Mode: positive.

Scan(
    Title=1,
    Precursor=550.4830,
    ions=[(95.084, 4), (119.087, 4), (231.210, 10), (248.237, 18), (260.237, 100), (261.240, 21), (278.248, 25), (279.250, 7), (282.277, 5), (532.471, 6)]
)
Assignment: Likely formula C34H63NO4 ([M+H]+, ion C34H64NO4+). Likely class: Fatty Acyls. (p = 0.96). Retention time: 10.2 min.
Fragment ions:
  532.471: C34H62NO3+ loss of H2O
  278.248: C18H32NO+
  260.237: C18H30N+
  248.237: C17H30N+
  231.210: C17H27+

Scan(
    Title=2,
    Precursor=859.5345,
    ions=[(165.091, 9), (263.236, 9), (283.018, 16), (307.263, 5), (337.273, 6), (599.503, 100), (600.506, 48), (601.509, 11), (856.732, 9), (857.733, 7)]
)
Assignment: Tentatively the lipid PI 36:4 (C45H79O13P, [M+H]+). (p = 0.59). Retention time: 10.3 min.
Fragment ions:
  599.503: C39H67O4+
  337.273: C21H37O3+
  307.263: C20H35O2+
  263.236: C18H31O+
  165.091: C10H13O2+

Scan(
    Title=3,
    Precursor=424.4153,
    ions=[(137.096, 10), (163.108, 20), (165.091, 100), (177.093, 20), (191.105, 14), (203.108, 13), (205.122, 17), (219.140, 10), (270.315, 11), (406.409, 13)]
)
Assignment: Ion formula probably C27H54NO2+. Retention time: 10.5 min.

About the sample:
Source given for the study: food metagenome
MS platform: maXis
Method: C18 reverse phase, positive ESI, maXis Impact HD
Material: beverage
Extract: ethanol-water
Title: GFOP - Food - Plate1-26;28
